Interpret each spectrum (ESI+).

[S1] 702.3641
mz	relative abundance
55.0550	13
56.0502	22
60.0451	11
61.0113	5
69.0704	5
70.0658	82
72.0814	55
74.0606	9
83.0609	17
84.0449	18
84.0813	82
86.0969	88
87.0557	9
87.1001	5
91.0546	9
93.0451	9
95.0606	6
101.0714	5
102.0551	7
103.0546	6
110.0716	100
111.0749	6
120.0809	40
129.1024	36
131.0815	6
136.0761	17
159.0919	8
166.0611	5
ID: Small ions: 159.0919 C10H11N2+, 131.0815 C5H11N2O2+, 120.0809 C8H10N+, 103.0546 C8H7+, 102.0551 C4H8NO2+, 101.0714 C4H9N2O+, 95.0606 C5H7N2+, 93.0451 C5H5N2+, 91.0546 C7H7+, 87.0557 C3H7N2O+, 86.0969 C5H12N+, 84.0813 C5H10N+, 84.0449 C4H6NO+, 83.0609 C4H7N2+, 74.0606 C3H8NO+, 72.0814 C4H10N+, 70.0658 C4H8N+, 60.0451 C2H6NO+, 56.0502 C3H6N+, 55.0550 C4H7+. Commonly read as 120.0809 (phenylalanine immonium), 86.0969 (leucine or isoleucine immonium), 84.0813 (lysine or pipecolate immonium), though other structures fit. Retention time: 147 s.

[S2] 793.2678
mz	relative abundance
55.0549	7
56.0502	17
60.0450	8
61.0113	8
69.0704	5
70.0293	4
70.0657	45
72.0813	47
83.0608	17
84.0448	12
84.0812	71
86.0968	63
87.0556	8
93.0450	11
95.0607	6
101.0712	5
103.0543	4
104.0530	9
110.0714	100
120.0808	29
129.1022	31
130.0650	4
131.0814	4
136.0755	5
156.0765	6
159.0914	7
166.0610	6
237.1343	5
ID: Small ions: 159.0914 C10H11N2+, 156.0765 C6H10N3O2+, 120.0808 C8H10N+, 95.0607 C5H7N2+, 93.0450 C5H5N2+, 87.0556 C3H7N2O+, 86.0968 C5H12N+, 84.0812 C5H10N+, 84.0448 C4H6NO+, 83.0608 C4H7N2+, 72.0813 C4H10N+, 70.0657 C4H8N+, 60.0450 C2H6NO+, 56.0502 C3H6N+, 55.0549 C4H7+. Commonly read as 120.0808 (phenylalanine immonium), 86.0968 (leucine or isoleucine immonium), 84.0812 (lysine or pipecolate immonium), though other structures fit. Retention time: 150 s.

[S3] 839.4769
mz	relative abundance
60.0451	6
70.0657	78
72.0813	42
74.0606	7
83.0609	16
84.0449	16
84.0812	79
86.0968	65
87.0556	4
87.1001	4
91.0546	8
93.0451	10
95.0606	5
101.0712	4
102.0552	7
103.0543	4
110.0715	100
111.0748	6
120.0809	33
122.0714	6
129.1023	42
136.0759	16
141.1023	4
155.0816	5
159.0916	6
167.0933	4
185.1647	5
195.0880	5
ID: Small ions: 159.0916 C10H11N2+, 120.0809 C8H10N+, 102.0552 C4H8NO2+, 95.0606 C5H7N2+, 93.0451 C5H5N2+, 91.0546 C7H7+, 86.0968 C5H12N+, 84.0812 C5H10N+, 84.0449 C4H6NO+, 83.0609 C4H7N2+, 74.0606 C3H8NO+, 72.0813 C4H10N+, 70.0657 C4H8N+, 60.0451 C2H6NO+. Commonly read as 120.0809 (phenylalanine immonium), 86.0968 (leucine or isoleucine immonium), 84.0812 (lysine or pipecolate immonium), though other structures fit. Retention time: 143 s.

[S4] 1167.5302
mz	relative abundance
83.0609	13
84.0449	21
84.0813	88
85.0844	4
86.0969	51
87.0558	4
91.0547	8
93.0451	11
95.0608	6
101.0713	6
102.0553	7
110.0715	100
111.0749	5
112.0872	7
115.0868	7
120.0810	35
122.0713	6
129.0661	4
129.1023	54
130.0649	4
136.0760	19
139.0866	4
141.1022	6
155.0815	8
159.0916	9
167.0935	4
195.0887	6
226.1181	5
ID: Small ions: 159.0916 C10H11N2+, 122.0713 C6H8N3+, 120.0810 C8H10N+, 115.0868 C5H11N2O+, 102.0553 C4H8NO2+, 101.0713 C4H9N2O+, 95.0608 C5H7N2+, 93.0451 C5H5N2+, 91.0547 C7H7+, 86.0969 C5H12N+, 84.0813 C5H10N+, 84.0449 C4H6NO+, 83.0609 C4H7N2+. Commonly read as 120.0810 (phenylalanine immonium), 86.0969 (leucine or isoleucine immonium), 84.0813 (lysine or pipecolate immonium), though other structures fit. Retention time: 146 s.

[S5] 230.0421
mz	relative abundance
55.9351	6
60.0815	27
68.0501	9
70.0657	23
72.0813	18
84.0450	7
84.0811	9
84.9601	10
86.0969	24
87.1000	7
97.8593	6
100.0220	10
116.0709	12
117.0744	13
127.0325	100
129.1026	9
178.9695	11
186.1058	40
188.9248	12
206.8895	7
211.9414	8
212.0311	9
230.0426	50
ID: Small ions: 116.0709 C5H10NO2+, 84.0450 C4H6NO+, 72.0813 C4H10N+, 70.0657 C4H8N+, 68.0501 C4H6N+, 60.0815 C3H10N+. Commonly read as 70.0657 (proline immonium), though other structures fit. Retention time: 80 s.

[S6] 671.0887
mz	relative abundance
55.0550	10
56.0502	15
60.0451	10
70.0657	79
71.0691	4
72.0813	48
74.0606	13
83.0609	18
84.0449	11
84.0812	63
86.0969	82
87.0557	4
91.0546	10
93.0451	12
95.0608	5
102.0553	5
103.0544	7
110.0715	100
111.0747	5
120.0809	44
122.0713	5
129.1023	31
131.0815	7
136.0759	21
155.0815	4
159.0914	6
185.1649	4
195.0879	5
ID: Small ions: 159.0914 C10H11N2+, 131.0815 C5H11N2O2+, 122.0713 C6H8N3+, 120.0809 C8H10N+, 103.0544 C8H7+, 102.0553 C4H8NO2+, 95.0608 C5H7N2+, 93.0451 C5H5N2+, 91.0546 C7H7+, 86.0969 C5H12N+, 84.0812 C5H10N+, 84.0449 C4H6NO+, 83.0609 C4H7N2+, 74.0606 C3H8NO+, 72.0813 C4H10N+, 70.0657 C4H8N+, 60.0451 C2H6NO+, 56.0502 C3H6N+, 55.0550 C4H7+. Commonly read as 120.0809 (phenylalanine immonium), 86.0969 (leucine or isoleucine immonium), 84.0812 (lysine or pipecolate immonium), though other structures fit. Retention time: 145 s.

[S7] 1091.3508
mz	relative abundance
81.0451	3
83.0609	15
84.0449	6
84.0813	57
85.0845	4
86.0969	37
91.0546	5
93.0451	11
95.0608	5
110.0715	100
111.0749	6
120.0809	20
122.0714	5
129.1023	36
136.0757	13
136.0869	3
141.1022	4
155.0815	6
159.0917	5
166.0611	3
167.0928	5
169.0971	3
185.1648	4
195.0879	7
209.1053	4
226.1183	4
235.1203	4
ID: Small ions: 120.0809 C8H10N+, 95.0608 C5H7N2+, 93.0451 C5H5N2+, 86.0969 C5H12N+, 84.0813 C5H10N+, 84.0449 C4H6NO+, 83.0609 C4H7N2+. Commonly read as 120.0809 (phenylalanine immonium), 86.0969 (leucine or isoleucine immonium), 84.0813 (lysine or pipecolate immonium), though other structures fit. Retention time: 145 s.

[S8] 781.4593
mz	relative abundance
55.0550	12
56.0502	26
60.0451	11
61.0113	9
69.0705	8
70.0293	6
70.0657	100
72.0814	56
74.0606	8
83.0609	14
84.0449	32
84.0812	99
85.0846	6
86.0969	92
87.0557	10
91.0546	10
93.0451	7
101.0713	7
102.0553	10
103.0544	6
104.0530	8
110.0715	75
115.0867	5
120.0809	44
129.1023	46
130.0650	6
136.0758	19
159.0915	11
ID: Small ions: 159.0915 C10H11N2+, 130.0650 C9H8N+, 120.0809 C8H10N+, 115.0867 C5H11N2O+, 103.0544 C8H7+, 102.0553 C4H8NO2+, 101.0713 C4H9N2O+, 93.0451 C5H5N2+, 91.0546 C7H7+, 87.0557 C3H7N2O+, 86.0969 C5H12N+, 84.0812 C5H10N+, 84.0449 C4H6NO+, 83.0609 C4H7N2+, 74.0606 C3H8NO+, 72.0814 C4H10N+, 70.0657 C4H8N+, 70.0293 C3H4NO+, 69.0705 C5H9+, 60.0451 C2H6NO+, 56.0502 C3H6N+, 55.0550 C4H7+. Commonly read as 120.0809 (phenylalanine immonium), 86.0969 (leucine or isoleucine immonium), 84.0812 (lysine or pipecolate immonium), though other structures fit. Retention time: 151 s.

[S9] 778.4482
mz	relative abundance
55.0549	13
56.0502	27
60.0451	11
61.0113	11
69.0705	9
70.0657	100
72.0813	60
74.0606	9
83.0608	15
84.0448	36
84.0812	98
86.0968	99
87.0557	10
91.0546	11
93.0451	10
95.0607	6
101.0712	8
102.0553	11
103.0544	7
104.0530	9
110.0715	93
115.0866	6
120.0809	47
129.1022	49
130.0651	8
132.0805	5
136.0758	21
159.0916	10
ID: Ion formula probably C36H60N9O10+. Estimated probability 0.54. Retention time: 153 s.
Peaks:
- m/z 55.0549 C4H7+
- m/z 56.0502 C3H6N+
- m/z 60.0451 C2H6NO+
- m/z 69.0705 C5H9+
- m/z 70.0657 C4H8N+
- m/z 72.0813 C4H10N+
- m/z 74.0606 C3H8NO+
- m/z 83.0608 C4H7N2+
- m/z 84.0448 C4H6NO+
- m/z 84.0812 C5H10N+
- m/z 86.0968 C5H12N+
- m/z 87.0557 C3H7N2O+
- m/z 91.0546 C7H7+
- m/z 93.0451 C5H5N2+
- m/z 95.0607 C5H7N2+
- m/z 101.0712 C4H9N2O+
- m/z 102.0553 C4H8NO2+
- m/z 103.0544 C8H7+
- m/z 110.0715 C5H8N3+
- m/z 115.0866 C5H11N2O+
- m/z 120.0809 C8H10N+
- m/z 129.1022 C6H13N2O+
- m/z 130.0651 C9H8N+
- m/z 132.0805 C9H10N+
- m/z 136.0758 C8H10NO+
- m/z 159.0916 C10H11N2+

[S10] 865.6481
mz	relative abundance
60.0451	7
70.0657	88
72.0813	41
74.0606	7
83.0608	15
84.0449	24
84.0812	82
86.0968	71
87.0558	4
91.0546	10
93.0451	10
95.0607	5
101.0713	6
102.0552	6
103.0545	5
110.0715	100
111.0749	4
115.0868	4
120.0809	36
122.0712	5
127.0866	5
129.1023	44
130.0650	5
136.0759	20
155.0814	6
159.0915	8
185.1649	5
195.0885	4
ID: Small ions: 159.0915 C10H11N2+, 120.0809 C8H10N+, 102.0552 C4H8NO2+, 101.0713 C4H9N2O+, 93.0451 C5H5N2+, 91.0546 C7H7+, 86.0968 C5H12N+, 84.0812 C5H10N+, 84.0449 C4H6NO+, 83.0608 C4H7N2+, 74.0606 C3H8NO+, 72.0813 C4H10N+, 70.0657 C4H8N+, 60.0451 C2H6NO+. Commonly read as 120.0809 (phenylalanine immonium), 86.0968 (leucine or isoleucine immonium), 84.0812 (lysine or pipecolate immonium), though other structures fit. Retention time: 146 s.

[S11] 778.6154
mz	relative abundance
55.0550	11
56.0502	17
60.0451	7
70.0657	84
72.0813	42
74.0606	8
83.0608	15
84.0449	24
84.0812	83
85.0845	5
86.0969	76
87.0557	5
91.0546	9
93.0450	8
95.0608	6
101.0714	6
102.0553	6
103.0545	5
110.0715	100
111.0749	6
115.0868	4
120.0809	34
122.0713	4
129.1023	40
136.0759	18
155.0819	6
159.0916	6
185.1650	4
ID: Small ions: 159.0916 C10H11N2+, 120.0809 C8H10N+, 102.0553 C4H8NO2+, 101.0714 C4H9N2O+, 95.0608 C5H7N2+, 93.0450 C5H5N2+, 91.0546 C7H7+, 87.0557 C3H7N2O+, 86.0969 C5H12N+, 84.0812 C5H10N+, 84.0449 C4H6NO+, 83.0608 C4H7N2+, 74.0606 C3H8NO+, 72.0813 C4H10N+, 70.0657 C4H8N+, 60.0451 C2H6NO+, 56.0502 C3H6N+, 55.0550 C4H7+. Commonly read as 120.0809 (phenylalanine immonium), 86.0969 (leucine or isoleucine immonium), 84.0812 (lysine or pipecolate immonium), though other structures fit. Retention time: 144 s.

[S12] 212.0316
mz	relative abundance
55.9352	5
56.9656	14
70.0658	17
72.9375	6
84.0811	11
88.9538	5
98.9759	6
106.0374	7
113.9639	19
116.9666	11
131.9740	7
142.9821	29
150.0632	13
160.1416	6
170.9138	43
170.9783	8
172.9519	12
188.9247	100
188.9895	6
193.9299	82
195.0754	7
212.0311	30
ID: Likely inorganic or metal-containing ion. Estimated probability 0.80. Retention time: 70 s.

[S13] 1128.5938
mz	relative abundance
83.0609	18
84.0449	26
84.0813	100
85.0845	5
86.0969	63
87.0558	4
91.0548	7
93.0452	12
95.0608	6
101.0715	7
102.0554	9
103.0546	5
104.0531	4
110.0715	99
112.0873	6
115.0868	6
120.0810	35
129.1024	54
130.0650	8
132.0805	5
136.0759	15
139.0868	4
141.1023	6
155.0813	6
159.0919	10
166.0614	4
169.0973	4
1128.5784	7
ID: Small ions: 159.0919 C10H11N2+, 130.0650 C9H8N+, 120.0810 C8H10N+, 115.0868 C5H11N2O+, 103.0546 C8H7+, 102.0554 C4H8NO2+, 101.0715 C4H9N2O+, 95.0608 C5H7N2+, 93.0452 C5H5N2+, 91.0548 C7H7+, 86.0969 C5H12N+, 84.0813 C5H10N+, 84.0449 C4H6NO+, 83.0609 C4H7N2+. Commonly read as 120.0810 (phenylalanine immonium), 86.0969 (leucine or isoleucine immonium), 84.0813 (lysine or pipecolate immonium), though other structures fit. Retention time: 147 s.

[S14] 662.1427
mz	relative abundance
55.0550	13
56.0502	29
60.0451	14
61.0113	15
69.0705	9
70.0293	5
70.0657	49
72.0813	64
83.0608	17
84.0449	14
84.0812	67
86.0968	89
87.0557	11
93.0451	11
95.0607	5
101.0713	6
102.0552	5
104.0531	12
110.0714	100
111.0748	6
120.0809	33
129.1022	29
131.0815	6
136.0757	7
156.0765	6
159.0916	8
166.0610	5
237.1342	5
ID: Small ions: 159.0916 C10H11N2+, 156.0765 C6H10N3O2+, 131.0815 C5H11N2O2+, 120.0809 C8H10N+, 102.0552 C4H8NO2+, 101.0713 C4H9N2O+, 95.0607 C5H7N2+, 93.0451 C5H5N2+, 87.0557 C3H7N2O+, 86.0968 C5H12N+, 84.0812 C5H10N+, 84.0449 C4H6NO+, 83.0608 C4H7N2+, 72.0813 C4H10N+, 70.0657 C4H8N+, 70.0293 C3H4NO+, 69.0705 C5H9+, 60.0451 C2H6NO+, 56.0502 C3H6N+, 55.0550 C4H7+. Commonly read as 120.0809 (phenylalanine immonium), 86.0968 (leucine or isoleucine immonium), 84.0812 (lysine or pipecolate immonium), though other structures fit. Retention time: 152 s.

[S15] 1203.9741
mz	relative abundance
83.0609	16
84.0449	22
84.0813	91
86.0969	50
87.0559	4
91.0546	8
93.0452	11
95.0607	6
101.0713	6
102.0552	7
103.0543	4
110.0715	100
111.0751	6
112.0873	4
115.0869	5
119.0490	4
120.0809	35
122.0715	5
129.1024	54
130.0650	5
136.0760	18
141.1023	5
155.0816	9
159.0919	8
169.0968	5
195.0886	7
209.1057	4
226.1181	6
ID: Small ions: 159.0919 C10H11N2+, 120.0809 C8H10N+, 115.0869 C5H11N2O+, 102.0552 C4H8NO2+, 101.0713 C4H9N2O+, 95.0607 C5H7N2+, 93.0452 C5H5N2+, 91.0546 C7H7+, 86.0969 C5H12N+, 84.0813 C5H10N+, 84.0449 C4H6NO+, 83.0609 C4H7N2+. Commonly read as 120.0809 (phenylalanine immonium), 86.0969 (leucine or isoleucine immonium), 84.0813 (lysine or pipecolate immonium), though other structures fit. Retention time: 146 s.

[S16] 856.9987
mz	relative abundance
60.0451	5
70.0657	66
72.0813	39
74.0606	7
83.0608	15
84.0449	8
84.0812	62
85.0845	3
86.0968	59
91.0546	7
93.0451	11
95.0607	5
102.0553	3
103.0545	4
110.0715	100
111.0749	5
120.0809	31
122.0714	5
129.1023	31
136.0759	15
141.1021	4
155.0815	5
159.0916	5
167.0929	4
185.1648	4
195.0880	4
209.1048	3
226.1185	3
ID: Small ions: 159.0916 C10H11N2+, 120.0809 C8H10N+, 93.0451 C5H5N2+, 91.0546 C7H7+, 86.0968 C5H12N+, 84.0812 C5H10N+, 84.0449 C4H6NO+, 83.0608 C4H7N2+, 74.0606 C3H8NO+, 72.0813 C4H10N+, 70.0657 C4H8N+. Commonly read as 120.0809 (phenylalanine immonium), 86.0968 (leucine or isoleucine immonium), 84.0812 (lysine or pipecolate immonium), though other structures fit. Retention time: 145 s.

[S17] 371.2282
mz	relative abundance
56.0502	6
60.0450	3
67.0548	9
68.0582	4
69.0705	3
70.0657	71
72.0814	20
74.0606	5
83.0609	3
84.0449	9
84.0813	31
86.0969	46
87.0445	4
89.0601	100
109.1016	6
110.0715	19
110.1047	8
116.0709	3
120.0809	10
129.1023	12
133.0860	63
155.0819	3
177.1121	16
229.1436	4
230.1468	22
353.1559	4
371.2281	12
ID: Small ions: 120.0809 C8H10N+, 109.1016 C8H13+, 89.0601 C4H9O2+, 86.0969 C5H12N+, 84.0813 C5H10N+, 84.0449 C4H6NO+, 74.0606 C3H8NO+, 72.0814 C4H10N+, 70.0657 C4H8N+, 67.0548 C5H7+, 56.0502 C3H6N+. Commonly read as 89.0601 (polyethylene glycol unit), 86.0969 (leucine or isoleucine immonium), 84.0813 (lysine or pipecolate immonium), though other structures fit. Tentative formulas, best first: C17H31N4O5+, score 0.23. Retention time: 133 s.

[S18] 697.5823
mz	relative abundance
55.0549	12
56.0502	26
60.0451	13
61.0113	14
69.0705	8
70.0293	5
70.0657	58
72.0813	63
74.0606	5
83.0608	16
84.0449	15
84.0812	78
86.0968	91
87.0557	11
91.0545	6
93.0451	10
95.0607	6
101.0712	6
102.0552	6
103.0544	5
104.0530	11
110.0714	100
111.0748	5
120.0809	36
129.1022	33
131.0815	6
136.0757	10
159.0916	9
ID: Small ions: 159.0916 C10H11N2+, 131.0815 C5H11N2O2+, 120.0809 C8H10N+, 103.0544 C8H7+, 102.0552 C4H8NO2+, 101.0712 C4H9N2O+, 95.0607 C5H7N2+, 93.0451 C5H5N2+, 91.0545 C7H7+, 87.0557 C3H7N2O+, 86.0968 C5H12N+, 84.0812 C5H10N+, 84.0449 C4H6NO+, 83.0608 C4H7N2+, 74.0606 C3H8NO+, 72.0813 C4H10N+, 70.0657 C4H8N+, 70.0293 C3H4NO+, 69.0705 C5H9+, 60.0451 C2H6NO+, 56.0502 C3H6N+, 55.0549 C4H7+. Commonly read as 120.0809 (phenylalanine immonium), 86.0968 (leucine or isoleucine immonium), 84.0812 (lysine or pipecolate immonium), though other structures fit. Retention time: 152 s.

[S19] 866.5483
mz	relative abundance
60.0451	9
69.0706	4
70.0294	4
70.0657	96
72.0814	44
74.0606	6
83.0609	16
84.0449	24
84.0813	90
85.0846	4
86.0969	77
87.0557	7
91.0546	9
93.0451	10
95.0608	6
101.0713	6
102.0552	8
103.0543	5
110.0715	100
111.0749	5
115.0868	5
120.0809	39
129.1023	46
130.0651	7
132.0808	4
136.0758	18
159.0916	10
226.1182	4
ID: Small ions: 159.0916 C10H11N2+, 130.0651 C9H8N+, 120.0809 C8H10N+, 102.0552 C4H8NO2+, 101.0713 C4H9N2O+, 95.0608 C5H7N2+, 93.0451 C5H5N2+, 91.0546 C7H7+, 87.0557 C3H7N2O+, 86.0969 C5H12N+, 84.0813 C5H10N+, 84.0449 C4H6NO+, 83.0609 C4H7N2+, 74.0606 C3H8NO+, 72.0814 C4H10N+, 70.0657 C4H8N+, 60.0451 C2H6NO+. Commonly read as 120.0809 (phenylalanine immonium), 86.0969 (leucine or isoleucine immonium), 84.0813 (lysine or pipecolate immonium), though other structures fit. Retention time: 147 s.

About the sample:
Organism or sample type: Golden Syrian hamster
Instrument: Q Exactive Plus
Study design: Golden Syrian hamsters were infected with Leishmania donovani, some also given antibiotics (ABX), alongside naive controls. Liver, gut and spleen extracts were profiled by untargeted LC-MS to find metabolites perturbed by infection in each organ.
Run details: health: uninfected; treatment: antibiotics; material: spleen; method: C8 column, positive mode, Q Exactive Plus
Title: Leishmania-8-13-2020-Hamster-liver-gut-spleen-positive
